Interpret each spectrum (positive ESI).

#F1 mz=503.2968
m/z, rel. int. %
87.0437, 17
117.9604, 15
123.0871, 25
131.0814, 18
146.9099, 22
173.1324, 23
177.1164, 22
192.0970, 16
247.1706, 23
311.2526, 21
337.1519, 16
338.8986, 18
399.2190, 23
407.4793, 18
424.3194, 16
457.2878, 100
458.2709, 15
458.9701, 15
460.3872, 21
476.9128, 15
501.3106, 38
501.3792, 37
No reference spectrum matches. No confident formula. Fragments with one fitting formula: 173.1324 C13H17+, 87.0437 C4H7O2+. Retention time: 10.5 min.

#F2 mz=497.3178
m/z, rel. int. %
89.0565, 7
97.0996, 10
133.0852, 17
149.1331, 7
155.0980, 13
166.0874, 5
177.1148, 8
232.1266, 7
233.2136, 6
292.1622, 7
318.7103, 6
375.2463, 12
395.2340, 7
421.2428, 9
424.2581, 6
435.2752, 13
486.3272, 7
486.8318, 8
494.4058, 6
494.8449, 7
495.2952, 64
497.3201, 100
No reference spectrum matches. No confident formula. Fragments with one fitting formula: 149.1331 C11H17+. Retention time: 6.7 min.

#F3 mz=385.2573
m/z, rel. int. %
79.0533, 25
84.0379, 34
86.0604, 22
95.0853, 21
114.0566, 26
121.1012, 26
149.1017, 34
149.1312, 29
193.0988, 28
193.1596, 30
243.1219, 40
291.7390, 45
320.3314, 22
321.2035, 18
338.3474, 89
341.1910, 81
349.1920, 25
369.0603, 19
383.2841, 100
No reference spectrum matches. No confident formula. Fragments with one fitting formula: 121.1012 C9H13+, 95.0853 C7H11+, 86.0604 C4H8NO+, 79.0533 C6H7+. Retention time: 9.1 min.

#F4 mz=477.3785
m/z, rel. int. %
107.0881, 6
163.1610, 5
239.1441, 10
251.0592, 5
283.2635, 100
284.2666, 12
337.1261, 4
Ion formula probably C26H53O7+. Confidence 0.72. Retention time: 7.5 min.
Fragment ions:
  283.2635 = C18H35O2+
Structure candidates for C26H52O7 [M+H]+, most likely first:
  0.17 CCCCCCCCCCCCCCCC(=O)OCCOCCOCCOCCOCCO
  0.83 other

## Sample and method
Species: Homo sapiens
MS platform: maXis
Preparation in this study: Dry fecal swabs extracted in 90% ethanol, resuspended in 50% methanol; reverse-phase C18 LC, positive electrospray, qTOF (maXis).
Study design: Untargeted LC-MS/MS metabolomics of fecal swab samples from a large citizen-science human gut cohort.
Clinical group: unhealthy (not otherwise specified)
Material: feces
Extract: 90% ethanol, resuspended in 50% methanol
Data set: AmericanGut3K dataset
Keywords: Fecal
Accession: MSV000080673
